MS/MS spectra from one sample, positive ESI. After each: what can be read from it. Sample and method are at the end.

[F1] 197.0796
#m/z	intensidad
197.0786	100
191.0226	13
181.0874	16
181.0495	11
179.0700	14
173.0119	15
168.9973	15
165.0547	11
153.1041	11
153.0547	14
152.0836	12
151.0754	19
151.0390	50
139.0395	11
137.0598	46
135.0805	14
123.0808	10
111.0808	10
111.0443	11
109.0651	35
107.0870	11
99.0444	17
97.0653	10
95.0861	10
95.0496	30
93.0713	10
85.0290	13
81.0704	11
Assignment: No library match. Formula: undetermined. Neutral losses: H2O to 179.0700, CH2O2 to 151.0754, C2H6O to 151.0390, C2H4O2 to 137.0598. Small ions: 153.0547 C8H9O3+, 139.0395 C7H7O3+, 111.0808 C7H11O+, 111.0443 C6H7O2+, 109.0651 C7H9O+, 99.0444 C5H7O2+, 97.0653 C6H9O+, 95.0861 C7H11+, 95.0496 C6H7O+, 85.0290 C4H5O2+, 81.0704 C6H9+. Retention time: 0.5 min.

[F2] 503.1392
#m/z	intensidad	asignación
503.1359	100	C19H28NaO14+ precursor
411.9472	4
357.0320	6	C10H13O14+
356.9900	3
342.0937	14
341.0844	82	C13H18NaO9+
340.0785	7
260.0898	3
248.1754	3
241.1076	4	C12H17O5+
234.9923	6	C3H7O12+
222.9751	3
177.0185	20	C9H5O4+
173.0145	4
102.9428	3
86.0327	3
85.0295	11	C4H5O2+
80.0486	3
Assignment: Best ion formula, uncertain: C19H28NaO14+. A better scan would help confirm this. Confidence 0.71. Retention time: 0.5 min.
Ranked candidates for C19H28O14 [M+Na]+: COc1cc(O)cc(OC2OC(CO)C(O)C(O)C2O)c1OC1OC(CO)C(O)C(O)C1O (in silico): 7%; COc1c(OC2OC(CO)C(O)C(O)C2O)ccc(OC2OC(CO)C(O)C(O)C2O)c1O (in silico): 3%; something else: 90%

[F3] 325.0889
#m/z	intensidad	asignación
325.0892	98	C13H18NaO8+ precursor
194.0927	10
194.0556	5
193.0803	22
192.0766	100
185.0420	3
184.0733	10
176.0818	4
150.0663	6
123.0442	3
104.1072	8
97.0286	2
85.0290	7	C4H5O2+
Assignment: Best ion formula, uncertain: C13H18NaO8+. Confidence 0.85. Retention time: 0.6 min.

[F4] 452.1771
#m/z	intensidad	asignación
291.0901	4
289.1293	11	C13H21O7+
273.1280	4
272.1219	40
271.1188	100	C13H19O6+
271.0912	5
267.0896	4
237.0755	9	C12H13O5+
230.0811	6	C13H12NO3+
219.0688	8
207.0684	6
201.0254	5
177.0572	8
165.0547	11	C9H9O3+
153.0565	4
150.0760	8	C5H12NO4+
145.0496	13	C6H9O4+
142.0600	6
141.0546	63	C7H9O3+
139.0390	17	C7H7O3+
133.0497	33	C5H9O4+
127.0390	13	C6H7O3+
123.0442	10	C7H7O2+
115.0393	38	C5H7O3+
109.0286	27	C6H5O2+
97.0288	30	C5H5O2+
87.0445	10	C4H7O2+
85.0290	30	C4H5O2+
Assignment: [M+NH4]+ of C18H26O12; a weak lead is COc1cc(OC2OC(COC3OCC(O)(CO)C3O)C(O)C(O)C2O)ccc1O or something close to it. Confidence 0.51. Retention time: 0.6 min.

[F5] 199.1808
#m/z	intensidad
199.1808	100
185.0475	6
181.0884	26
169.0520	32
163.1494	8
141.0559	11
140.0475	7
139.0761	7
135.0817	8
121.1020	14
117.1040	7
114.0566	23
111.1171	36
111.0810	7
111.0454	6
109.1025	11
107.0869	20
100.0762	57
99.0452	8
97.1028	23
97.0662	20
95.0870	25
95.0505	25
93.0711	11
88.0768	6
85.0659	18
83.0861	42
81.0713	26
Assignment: Best ion formula, uncertain: C11H23N2O+. Another ion of the same compound would help confirm this. Retention time: 0.2 min.

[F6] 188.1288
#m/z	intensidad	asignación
188.1283	18	C9H18NO3+ precursor
170.0811	7
162.0571	17
161.0621	7
160.1329	11	C8H18NO2+ (loss of CO)
159.0352	8
153.0910	15
143.1261	10
142.1227	100	C8H16NO+ (loss of CH2O2)
132.0656	14	C5H10NO3+ (loss of C4H8)
128.1087	6
125.0614	10
124.0773	9
113.0613	6
111.0820	6
109.0653	12	C7H9O+ (loss of C2H9NO2)
99.0444	57	C5H7O2+ (loss of C4H11NO)
97.0663	6
95.0496	27	C6H7O+ (loss of C3H11NO2)
93.0714	7
90.0556	8	C3H8NO2+ (loss of C6H10O)
87.0447	10	C4H7O2+
86.0978	29
86.0606	17	C4H8NO+
84.9602	11
84.0458	6
83.0498	9	C5H7O+
81.0713	8
Assignment: C9H18NO3+; most likely C9H17NO3 as [M+H]+. No structure assigned. Confidence 0.79. Retention time: 0.5 min.

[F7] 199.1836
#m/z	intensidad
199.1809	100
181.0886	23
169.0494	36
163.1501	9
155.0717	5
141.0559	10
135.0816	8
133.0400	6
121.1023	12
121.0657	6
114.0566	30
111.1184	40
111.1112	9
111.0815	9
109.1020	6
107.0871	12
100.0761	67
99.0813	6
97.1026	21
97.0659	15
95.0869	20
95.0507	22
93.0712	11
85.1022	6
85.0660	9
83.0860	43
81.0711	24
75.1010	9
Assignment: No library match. Formula: undetermined. Retention time: 0.3 min.

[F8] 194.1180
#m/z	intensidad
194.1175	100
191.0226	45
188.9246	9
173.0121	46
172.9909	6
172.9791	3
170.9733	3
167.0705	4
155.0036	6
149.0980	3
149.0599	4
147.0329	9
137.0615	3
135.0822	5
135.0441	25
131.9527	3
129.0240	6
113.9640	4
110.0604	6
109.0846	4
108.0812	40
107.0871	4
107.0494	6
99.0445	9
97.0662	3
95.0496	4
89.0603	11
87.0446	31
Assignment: The ion is C11H16NO2+. A better scan would help confirm this. Retention time: 0.5 min.

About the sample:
Listed for the study as a whole: Homo sapiens, environmental samples
Mass spectrometer: Orbitrap (Q-Exactive)
Study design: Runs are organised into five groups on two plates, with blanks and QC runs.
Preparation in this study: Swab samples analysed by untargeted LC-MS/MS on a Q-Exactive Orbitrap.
Run details: material: swab
Accession: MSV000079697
